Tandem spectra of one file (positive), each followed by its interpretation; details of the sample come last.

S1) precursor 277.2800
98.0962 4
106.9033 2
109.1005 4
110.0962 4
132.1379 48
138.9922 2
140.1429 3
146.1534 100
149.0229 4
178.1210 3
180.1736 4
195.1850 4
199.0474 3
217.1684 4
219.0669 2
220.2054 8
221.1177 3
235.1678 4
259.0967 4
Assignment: No confident formula. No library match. Elutes at 82.8 min.

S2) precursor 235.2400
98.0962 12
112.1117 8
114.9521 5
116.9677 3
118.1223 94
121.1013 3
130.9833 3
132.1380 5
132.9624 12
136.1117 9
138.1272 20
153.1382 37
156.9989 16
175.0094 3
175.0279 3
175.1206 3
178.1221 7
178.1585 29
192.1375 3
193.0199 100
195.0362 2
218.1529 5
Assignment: Possibly a dimer of the ion at 118.1223. No confident formula. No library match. Elutes at 82.1 min.

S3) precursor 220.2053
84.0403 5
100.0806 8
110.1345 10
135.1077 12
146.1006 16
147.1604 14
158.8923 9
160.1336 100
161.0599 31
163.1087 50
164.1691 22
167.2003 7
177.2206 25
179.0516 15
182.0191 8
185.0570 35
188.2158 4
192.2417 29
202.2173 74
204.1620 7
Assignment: No confident formula. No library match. Elutes at 82.4 min.

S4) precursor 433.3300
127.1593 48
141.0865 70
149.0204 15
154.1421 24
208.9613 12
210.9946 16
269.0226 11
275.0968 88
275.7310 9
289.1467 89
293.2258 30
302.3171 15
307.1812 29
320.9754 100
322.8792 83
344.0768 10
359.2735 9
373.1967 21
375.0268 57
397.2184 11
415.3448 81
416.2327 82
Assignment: Tentative composition C27H45O4+. This scan alone may not settle the call. Much of the strong signal is not assigned to this ion. Elutes at 83.3 min.

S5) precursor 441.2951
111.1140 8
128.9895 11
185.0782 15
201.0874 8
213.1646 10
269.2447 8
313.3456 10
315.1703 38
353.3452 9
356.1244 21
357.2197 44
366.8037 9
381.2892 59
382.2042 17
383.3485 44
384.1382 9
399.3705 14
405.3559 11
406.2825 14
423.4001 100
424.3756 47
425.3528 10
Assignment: Tentative composition C26H42NaO4+. This ion alone may not settle the call. Elutes at 82.6 min.

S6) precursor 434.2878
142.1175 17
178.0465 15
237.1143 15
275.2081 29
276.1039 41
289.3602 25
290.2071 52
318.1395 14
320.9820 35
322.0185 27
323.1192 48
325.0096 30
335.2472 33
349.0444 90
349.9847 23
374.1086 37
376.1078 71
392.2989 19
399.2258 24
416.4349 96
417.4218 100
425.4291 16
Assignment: Tentative composition C25H40NO5+. Much of the strong signal is not assigned to this ion. Elutes at 83.3 min.

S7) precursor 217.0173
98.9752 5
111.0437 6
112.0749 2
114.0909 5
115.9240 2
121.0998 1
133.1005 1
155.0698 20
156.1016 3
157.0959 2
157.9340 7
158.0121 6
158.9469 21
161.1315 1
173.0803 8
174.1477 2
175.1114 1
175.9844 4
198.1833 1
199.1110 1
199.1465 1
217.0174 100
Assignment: By mass alone: 111.0437 C6H7O2+. No confident formula. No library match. Elutes at 82.3 min.

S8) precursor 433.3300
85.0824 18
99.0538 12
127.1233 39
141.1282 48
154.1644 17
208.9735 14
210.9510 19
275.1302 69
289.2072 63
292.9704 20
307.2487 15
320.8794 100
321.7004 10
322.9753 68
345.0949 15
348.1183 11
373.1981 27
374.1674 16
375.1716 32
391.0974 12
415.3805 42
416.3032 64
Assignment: Mass differences fit NH3 to 416.3032. By mass alone: 127.1233 C7H15N2+. No confident formula. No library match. Elutes at 82.2 min.

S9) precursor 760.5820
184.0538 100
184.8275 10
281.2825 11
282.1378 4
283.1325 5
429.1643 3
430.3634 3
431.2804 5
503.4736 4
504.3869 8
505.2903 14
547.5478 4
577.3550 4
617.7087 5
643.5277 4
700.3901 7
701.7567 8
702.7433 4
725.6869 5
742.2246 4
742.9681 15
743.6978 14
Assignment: Tentative composition C42H83NO8P+. Elutes at 82.4 min.

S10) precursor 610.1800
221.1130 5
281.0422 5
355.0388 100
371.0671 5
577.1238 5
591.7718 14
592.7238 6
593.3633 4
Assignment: Likely siloxane background ion. This scan alone may not settle the call. (p = 0.93). Elutes at 82.5 min.

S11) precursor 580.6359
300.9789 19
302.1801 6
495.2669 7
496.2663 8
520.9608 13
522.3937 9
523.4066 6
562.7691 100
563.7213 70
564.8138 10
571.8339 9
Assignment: Likely inorganic or metal-containing ion. (p = 0.65). Elutes at 82.1 min.

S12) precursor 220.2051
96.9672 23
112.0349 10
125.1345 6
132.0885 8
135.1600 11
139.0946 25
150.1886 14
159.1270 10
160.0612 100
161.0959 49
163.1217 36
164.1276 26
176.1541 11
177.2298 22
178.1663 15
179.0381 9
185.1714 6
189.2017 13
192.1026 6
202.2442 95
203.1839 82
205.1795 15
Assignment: Tentative composition C15H26N+. Much of the strong signal is not assigned to this ion. Elutes at 83.5 min.

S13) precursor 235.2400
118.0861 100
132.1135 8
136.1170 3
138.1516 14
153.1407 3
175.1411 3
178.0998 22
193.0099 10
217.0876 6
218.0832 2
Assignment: No confident formula. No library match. Elutes at 83.2 min.

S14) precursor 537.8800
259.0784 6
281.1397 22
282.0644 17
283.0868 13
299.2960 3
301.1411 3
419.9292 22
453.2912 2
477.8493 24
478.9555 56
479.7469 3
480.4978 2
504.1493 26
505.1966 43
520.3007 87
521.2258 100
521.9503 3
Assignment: Likely inorganic or metal-containing ion. This scan alone may not settle the call. (p = 0.78). Elutes at 82.3 min.

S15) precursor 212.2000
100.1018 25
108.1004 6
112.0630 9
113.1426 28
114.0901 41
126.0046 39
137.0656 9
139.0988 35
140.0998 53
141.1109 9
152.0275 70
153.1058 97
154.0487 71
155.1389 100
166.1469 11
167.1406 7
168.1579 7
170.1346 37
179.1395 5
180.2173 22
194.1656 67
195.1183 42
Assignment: Tentative composition C13H26NO+. Much of the strong signal is not assigned to this ion. Elutes at 83.0 min.

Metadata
Sample origin: Homo sapiens
Instrument: LTQ Orbitrap Velos
This injection: treatment: mock infection; time: 12 h; material: primary human airway epithelial cells; method: lipidomics, positive mode, LTQ Orbitrap Velos, HSS T3 column; extract: MPLEx chloroform/methanol, organic phase
Data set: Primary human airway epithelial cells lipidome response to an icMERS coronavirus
